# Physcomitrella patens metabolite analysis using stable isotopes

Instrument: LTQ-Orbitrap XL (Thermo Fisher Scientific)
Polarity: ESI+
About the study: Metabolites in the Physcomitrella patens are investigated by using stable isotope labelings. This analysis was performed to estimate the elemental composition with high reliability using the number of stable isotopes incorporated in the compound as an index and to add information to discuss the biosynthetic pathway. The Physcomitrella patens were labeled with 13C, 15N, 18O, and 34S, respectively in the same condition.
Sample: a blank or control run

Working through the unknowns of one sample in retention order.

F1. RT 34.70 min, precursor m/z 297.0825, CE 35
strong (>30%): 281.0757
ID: Likely siloxane background ion. This scan alone may not settle the call. (p = 0.93)

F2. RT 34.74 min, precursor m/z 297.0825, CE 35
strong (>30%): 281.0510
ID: Likely siloxane background ion. This scan alone may not settle the call. (p = 0.93)

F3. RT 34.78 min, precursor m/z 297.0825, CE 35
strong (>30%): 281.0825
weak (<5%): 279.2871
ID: Likely siloxane background ion. This scan alone may not settle the call. (p = 0.93)

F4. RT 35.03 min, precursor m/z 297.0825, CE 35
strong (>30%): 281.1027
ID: Likely siloxane background ion. This scan alone may not settle the call. (p = 0.93)

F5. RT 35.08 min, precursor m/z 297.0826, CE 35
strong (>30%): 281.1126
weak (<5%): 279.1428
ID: Likely siloxane background ion. This scan alone may not settle the call. (p = 0.93)

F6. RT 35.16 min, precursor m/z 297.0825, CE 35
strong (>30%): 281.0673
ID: Likely siloxane background ion. This scan alone may not settle the call. (p = 0.93)

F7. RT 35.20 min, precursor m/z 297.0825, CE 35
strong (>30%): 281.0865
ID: Likely siloxane background ion. This scan alone may not settle the call. (p = 0.93)

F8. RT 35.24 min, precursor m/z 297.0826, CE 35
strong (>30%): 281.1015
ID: Likely siloxane background ion. This scan alone may not settle the call. (p = 0.93)

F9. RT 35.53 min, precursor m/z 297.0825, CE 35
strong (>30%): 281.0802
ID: Likely siloxane background ion. This scan alone may not settle the call. (p = 0.93)

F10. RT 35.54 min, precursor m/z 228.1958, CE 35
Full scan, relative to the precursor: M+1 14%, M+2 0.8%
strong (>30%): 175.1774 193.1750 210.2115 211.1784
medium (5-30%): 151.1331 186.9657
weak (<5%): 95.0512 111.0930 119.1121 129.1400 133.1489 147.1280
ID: Best ion formula, uncertain: C13H26NO2+. This scan alone may not settle the call. Some main peaks are unassigned, so the spectrum may be mixed.

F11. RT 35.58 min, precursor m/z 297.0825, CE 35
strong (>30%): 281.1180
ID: Likely siloxane background ion. This scan alone may not settle the call. (p = 0.93)

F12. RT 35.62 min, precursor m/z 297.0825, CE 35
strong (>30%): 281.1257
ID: Likely siloxane background ion. This scan alone may not settle the call. (p = 0.93)

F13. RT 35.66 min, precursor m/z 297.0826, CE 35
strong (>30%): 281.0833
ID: Likely siloxane background ion. This scan alone may not settle the call. (p = 0.93)

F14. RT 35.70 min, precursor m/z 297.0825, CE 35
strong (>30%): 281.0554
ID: Likely siloxane background ion. (p = 0.95)

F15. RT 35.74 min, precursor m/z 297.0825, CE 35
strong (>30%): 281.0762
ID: Likely siloxane background ion. This scan alone may not settle the call. (p = 0.93)

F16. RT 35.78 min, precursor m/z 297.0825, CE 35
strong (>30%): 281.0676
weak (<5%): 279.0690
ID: Likely siloxane background ion. This scan alone may not settle the call. (p = 0.93)

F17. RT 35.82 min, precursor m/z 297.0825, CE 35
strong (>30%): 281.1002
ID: Likely siloxane background ion. This scan alone may not settle the call. (p = 0.93)

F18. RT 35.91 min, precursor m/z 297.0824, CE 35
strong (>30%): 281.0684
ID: Likely siloxane background ion. This scan alone may not settle the call. (p = 0.93)

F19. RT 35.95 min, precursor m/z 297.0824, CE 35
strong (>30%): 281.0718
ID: Likely siloxane background ion. This scan alone may not settle the call. (p = 0.93)

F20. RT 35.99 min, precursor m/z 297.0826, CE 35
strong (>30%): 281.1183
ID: Likely siloxane background ion. This scan alone may not settle the call. (p = 0.93)

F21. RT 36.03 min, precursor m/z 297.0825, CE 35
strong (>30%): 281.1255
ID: Likely siloxane background ion. This scan alone may not settle the call. (p = 0.93)

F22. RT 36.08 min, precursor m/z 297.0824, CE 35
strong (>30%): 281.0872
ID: Likely siloxane background ion. This scan alone may not settle the call. (p = 0.93)

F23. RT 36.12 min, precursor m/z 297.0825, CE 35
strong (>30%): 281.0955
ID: Likely siloxane background ion. This scan alone may not settle the call. (p = 0.93)

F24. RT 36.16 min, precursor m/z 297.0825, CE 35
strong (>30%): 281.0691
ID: Likely siloxane background ion. This scan alone may not settle the call. (p = 0.93)

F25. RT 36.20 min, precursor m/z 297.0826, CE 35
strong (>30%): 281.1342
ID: Likely siloxane background ion. This scan alone may not settle the call. (p = 0.93)

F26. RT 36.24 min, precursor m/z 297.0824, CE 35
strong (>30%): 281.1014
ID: Likely siloxane background ion. This scan alone may not settle the call. (p = 0.93)

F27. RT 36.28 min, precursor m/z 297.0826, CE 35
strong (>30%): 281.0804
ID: Likely siloxane background ion. This scan alone may not settle the call. (p = 0.93)

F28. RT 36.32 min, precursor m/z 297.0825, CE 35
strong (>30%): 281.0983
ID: Likely siloxane background ion. This scan alone may not settle the call. (p = 0.93)

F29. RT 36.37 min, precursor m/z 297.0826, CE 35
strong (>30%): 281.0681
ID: Likely siloxane background ion. This scan alone may not settle the call. (p = 0.93)
